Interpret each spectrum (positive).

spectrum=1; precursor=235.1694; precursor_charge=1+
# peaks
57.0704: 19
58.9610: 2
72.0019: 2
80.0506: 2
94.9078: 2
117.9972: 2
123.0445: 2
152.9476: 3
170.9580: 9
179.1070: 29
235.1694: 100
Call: [M+H]+ of C15H22O2, probably 3,5-Ditert-butyl-4-hydroxybenzaldehyde, CC(C)(C)c1cc(C=O)cc(C(C)(C)C)c1O. A better scan would help confirm this. Confidence 0.82. RT = 376 s.
Peaks: m/z 57.0704 C4H9+ (*C(C)(C)C) | m/z 123.0445 C7H7O2+ | m/z 179.1070 C11H15O2+ (*c1cc(C=O)cc(C(C)(C)C)c1O) | m/z 235.1694 C15H23O2+ precursor
Possible structures for C15H22O2 [M+H]+ (probability): 3,5-Ditert-butyl-4-hydroxybenzaldehyde, CC(C)(C)c1cc(C=O)cc(C(C)(C)C)c1O (82%) | 3,5-Di-tert-butylsalicylaldehyde, CC(C)(C)c1cc(C=O)c(O)c(C(C)(C)C)c1 (6%) | none of these (12%)

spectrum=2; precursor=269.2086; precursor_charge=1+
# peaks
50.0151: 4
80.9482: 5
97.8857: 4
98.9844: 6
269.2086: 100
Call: The ion is C14H30NaO3+. This ion alone may not settle the call. RT = 376 s

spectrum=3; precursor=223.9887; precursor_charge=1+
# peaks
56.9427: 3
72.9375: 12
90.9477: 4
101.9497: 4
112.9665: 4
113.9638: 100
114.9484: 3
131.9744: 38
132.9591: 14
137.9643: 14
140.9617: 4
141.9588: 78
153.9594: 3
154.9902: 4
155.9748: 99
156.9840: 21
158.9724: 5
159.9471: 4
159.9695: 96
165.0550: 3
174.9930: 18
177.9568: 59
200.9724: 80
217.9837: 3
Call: Reads as inorganic or metal-containing ion. Confidence 0.80. RT = 377 s

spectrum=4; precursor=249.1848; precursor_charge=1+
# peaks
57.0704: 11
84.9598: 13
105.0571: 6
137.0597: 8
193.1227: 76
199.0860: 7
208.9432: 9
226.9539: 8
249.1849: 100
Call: Tentatively 3',5'-Bis(tert-butyl)-4'-hydroxyacetophenone, CC(=O)c1cc(C(C)(C)C)c(O)c(C(C)(C)C)c1 (C16H24O2, [M+H]+). Confidence 0.67. RT = 379 s.
Peaks: m/z 57.0704 C4H9+ | m/z 137.0597 C8H9O2+ | m/z 193.1227 C12H17O2+ (C4H8 lost) | m/z 249.1849 C16H25O2+ precursor
Possible structures for C16H24O2 [M+H]+ (probability): 3',5'-Bis(tert-butyl)-4'-hydroxyacetophenone, CC(=O)c1cc(C(C)(C)C)c(O)c(C(C)(C)C)c1 (67%) | none of these (33%)

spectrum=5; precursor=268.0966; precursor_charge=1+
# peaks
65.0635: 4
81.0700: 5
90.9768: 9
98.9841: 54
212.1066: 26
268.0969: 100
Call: Ion formula probably C16H14NO3+. A better scan would help confirm this. RT = 383 s

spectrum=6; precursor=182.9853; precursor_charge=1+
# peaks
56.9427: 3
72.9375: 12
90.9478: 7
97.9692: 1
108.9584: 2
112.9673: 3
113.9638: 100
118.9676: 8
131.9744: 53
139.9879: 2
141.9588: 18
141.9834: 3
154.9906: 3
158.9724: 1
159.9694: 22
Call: Reads as inorganic or metal-containing ion. Confidence 0.80. RT = 387 s

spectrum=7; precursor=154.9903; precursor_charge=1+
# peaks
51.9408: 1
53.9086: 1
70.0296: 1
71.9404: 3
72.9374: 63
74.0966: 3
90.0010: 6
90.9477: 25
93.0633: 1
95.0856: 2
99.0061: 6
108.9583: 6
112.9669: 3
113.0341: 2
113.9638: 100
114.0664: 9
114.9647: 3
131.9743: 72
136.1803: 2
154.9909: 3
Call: Reads as inorganic or metal-containing ion. Confidence 0.80. RT = 390 s

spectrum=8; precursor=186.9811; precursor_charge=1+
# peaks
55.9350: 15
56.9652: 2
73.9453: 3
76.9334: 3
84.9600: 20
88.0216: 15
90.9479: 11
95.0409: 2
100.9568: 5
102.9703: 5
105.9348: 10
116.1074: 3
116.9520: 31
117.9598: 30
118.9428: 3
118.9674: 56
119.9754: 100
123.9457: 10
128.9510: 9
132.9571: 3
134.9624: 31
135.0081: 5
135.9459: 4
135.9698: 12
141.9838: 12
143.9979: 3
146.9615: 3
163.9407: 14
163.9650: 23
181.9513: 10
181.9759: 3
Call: Reads as inorganic or metal-containing ion. Confidence 0.80. RT = 391 s

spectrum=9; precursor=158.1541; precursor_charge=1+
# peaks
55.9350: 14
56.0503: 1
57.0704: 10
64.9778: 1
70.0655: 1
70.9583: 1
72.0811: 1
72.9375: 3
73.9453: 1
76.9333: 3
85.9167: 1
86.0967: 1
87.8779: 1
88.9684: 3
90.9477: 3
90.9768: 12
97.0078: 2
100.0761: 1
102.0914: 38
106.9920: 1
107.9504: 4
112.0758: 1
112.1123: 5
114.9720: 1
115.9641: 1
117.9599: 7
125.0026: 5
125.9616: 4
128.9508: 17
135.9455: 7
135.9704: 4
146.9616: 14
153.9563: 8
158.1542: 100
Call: Ion C9H20NO+, likely [M+H]+ of C9H19NO; structure open. RT = 392 s

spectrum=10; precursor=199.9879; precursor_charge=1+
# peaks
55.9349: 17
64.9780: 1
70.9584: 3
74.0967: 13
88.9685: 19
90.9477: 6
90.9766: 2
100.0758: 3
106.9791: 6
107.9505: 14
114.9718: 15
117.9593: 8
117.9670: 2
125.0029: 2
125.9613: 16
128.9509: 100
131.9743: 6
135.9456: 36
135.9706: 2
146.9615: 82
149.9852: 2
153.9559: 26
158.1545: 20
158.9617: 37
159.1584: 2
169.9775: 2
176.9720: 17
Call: Reads as inorganic or metal-containing ion. Confidence 0.80. RT = 392 s

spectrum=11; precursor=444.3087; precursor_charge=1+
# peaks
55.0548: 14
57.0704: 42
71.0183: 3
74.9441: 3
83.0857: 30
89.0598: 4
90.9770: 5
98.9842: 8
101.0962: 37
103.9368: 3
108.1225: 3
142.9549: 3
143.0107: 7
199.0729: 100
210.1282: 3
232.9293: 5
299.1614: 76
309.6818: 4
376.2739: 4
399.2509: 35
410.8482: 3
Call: Ion C20H47NO7P+, likely [M+NH4]+ of C20H43O7P; structure open. Class: Organic phosphoric acids and derivatives. Confidence 0.87. RT = 392 s.
Peaks: m/z 55.0548 C4H7+ | m/z 57.0704 C4H9+ | m/z 83.0857 C6H11+ | m/z 98.9842 H4O4P+ | m/z 101.0962 C6H13O+ | m/z 143.0107 C2H8O5P+ | m/z 199.0729 C6H16O5P+ | m/z 299.1614 C12H28O6P+ | m/z 399.2509 C18H40O7P+ (C2H7N lost)

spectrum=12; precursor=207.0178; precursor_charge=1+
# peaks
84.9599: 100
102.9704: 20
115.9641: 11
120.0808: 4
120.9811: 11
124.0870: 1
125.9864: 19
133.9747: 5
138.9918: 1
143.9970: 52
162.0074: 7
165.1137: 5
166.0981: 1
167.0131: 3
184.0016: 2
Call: Reads as inorganic or metal-containing ion. Confidence 0.80. RT = 393 s

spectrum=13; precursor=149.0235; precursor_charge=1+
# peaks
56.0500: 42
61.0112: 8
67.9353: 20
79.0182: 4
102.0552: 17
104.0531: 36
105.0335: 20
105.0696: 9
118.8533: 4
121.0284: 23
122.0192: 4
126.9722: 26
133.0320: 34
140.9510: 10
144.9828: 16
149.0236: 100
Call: Ion formula probably C8H5O3+. A better scan would help confirm this. Some main peaks are unassigned, so the spectrum may be mixed. RT = 400 s

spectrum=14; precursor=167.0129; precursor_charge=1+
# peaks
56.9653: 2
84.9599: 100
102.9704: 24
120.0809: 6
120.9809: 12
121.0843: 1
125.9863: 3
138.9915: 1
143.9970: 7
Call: Reads as inorganic or metal-containing ion. Confidence 0.80. RT = 400 s

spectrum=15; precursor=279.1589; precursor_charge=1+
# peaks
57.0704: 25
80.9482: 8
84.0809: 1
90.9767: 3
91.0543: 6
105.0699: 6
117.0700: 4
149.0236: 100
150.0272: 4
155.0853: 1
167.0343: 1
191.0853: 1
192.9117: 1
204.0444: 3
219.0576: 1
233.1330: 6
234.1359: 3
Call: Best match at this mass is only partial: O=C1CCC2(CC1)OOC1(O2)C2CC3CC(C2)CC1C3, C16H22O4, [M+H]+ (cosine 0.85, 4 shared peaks). Candidate ion formulas, none certain: C16H23O4+, score 0.70. Top candidate: [M+H]+ of C16H22O4. Under C16H23O4+: fragments: 149.0236 C8H5O3+, 117.0700 C9H9+, 105.0699 C8H9+, 91.0543 C7H7+, 57.0704 C4H9+. RT = 401 s

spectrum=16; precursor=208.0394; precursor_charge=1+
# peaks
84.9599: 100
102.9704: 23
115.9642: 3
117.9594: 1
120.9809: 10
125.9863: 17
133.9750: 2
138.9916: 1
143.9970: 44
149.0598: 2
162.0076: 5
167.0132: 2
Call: Likely calcium adduct ion: CaC7H10N3O2+. Confidence 0.80. RT = 402 s
